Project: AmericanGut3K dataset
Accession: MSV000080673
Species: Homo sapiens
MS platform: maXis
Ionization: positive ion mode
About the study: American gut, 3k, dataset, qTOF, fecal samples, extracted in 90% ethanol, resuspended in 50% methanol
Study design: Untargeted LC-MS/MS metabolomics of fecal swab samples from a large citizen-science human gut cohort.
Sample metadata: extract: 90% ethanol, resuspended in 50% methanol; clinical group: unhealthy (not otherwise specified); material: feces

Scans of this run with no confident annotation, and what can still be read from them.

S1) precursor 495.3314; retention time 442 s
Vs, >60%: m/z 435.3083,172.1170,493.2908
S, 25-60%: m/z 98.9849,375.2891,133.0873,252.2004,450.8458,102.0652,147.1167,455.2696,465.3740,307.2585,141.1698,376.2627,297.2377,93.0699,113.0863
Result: Losses from the precursor: C2H4O2 to 435.3083. Fragments with one fitting formula: 147.1167 C11H15+, 102.0652 C3H8N3O+, 93.0699 C7H9+.

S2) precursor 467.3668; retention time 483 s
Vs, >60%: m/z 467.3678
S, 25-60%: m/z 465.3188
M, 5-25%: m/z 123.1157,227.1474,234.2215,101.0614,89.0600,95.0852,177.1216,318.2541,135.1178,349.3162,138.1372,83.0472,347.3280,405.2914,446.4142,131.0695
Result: Fragments with one fitting formula: 95.0852 C7H11+, 89.0600 C4H9O2+. Possible markers: 89.0600 (polyethylene glycol unit).

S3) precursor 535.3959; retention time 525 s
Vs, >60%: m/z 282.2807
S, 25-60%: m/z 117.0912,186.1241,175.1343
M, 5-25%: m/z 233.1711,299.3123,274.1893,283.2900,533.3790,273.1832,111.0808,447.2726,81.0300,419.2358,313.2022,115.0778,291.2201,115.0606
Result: Fragments with one fitting formula: 117.0912 C6H13O2+, 111.0808 C7H11O+.

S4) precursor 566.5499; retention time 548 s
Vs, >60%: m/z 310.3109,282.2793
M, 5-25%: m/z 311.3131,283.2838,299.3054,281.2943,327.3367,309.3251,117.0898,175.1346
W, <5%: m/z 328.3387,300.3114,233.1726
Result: Candidate ion formulas, none certain: C36H72NO3+ 0.61. Top candidate: [M+H]+ of C36H71NO3. Assuming C36H72NO3+: fragment formulas: 310.3109 C20H40NO+, 282.2793 C18H36NO+, 117.0898 C6H13O2+.

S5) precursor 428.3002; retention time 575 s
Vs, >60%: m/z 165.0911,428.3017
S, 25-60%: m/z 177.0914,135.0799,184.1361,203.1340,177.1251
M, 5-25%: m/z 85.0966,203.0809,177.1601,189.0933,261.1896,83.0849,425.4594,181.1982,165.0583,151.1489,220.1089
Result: Fragments with one fitting formula: 83.0849 C6H11+.
